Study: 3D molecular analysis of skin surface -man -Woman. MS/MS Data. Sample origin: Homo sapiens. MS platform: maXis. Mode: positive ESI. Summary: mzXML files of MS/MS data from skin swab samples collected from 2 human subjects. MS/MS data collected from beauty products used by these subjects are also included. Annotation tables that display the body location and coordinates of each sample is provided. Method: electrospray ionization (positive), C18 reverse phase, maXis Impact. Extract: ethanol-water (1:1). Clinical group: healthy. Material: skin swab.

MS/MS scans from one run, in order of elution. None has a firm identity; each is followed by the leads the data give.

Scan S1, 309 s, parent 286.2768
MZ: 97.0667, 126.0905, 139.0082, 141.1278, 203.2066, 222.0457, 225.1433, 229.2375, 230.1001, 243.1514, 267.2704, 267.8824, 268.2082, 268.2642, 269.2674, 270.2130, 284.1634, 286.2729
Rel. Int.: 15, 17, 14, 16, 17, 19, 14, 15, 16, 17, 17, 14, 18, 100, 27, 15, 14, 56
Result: Ion formula probably C17H36NO2+. This scan alone may not settle the call. Some main peaks are unassigned, so the spectrum may be mixed.

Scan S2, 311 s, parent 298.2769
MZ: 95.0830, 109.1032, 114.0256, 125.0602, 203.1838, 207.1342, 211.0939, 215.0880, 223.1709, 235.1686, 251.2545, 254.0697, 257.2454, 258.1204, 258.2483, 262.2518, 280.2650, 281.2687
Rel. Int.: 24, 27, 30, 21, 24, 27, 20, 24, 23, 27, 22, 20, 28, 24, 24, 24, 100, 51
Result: Ion formula probably C18H36NO2+. Some main peaks are unassigned, so the spectrum may be mixed.

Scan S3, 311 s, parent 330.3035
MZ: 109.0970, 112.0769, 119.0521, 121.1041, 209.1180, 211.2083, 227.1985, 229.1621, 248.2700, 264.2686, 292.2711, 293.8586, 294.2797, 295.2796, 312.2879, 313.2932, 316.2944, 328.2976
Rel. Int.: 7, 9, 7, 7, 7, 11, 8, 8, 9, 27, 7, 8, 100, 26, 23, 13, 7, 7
label: -, C6H10NO+, -, -, -, -, C14H27O2+, -, -, C18H34N+, -, -, C19H36NO+, -, C19H38NO2+, -, -, -
Result: Ion formula probably C19H40NO3+.

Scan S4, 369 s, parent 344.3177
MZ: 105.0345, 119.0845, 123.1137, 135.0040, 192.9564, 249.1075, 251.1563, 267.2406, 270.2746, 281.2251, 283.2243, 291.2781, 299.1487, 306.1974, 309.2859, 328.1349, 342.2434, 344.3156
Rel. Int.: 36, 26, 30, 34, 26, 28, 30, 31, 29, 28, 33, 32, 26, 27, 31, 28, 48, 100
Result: Ion formula probably C20H42NO3+. This scan alone may not settle the call. Some main peaks are unassigned, so the spectrum may be mixed.
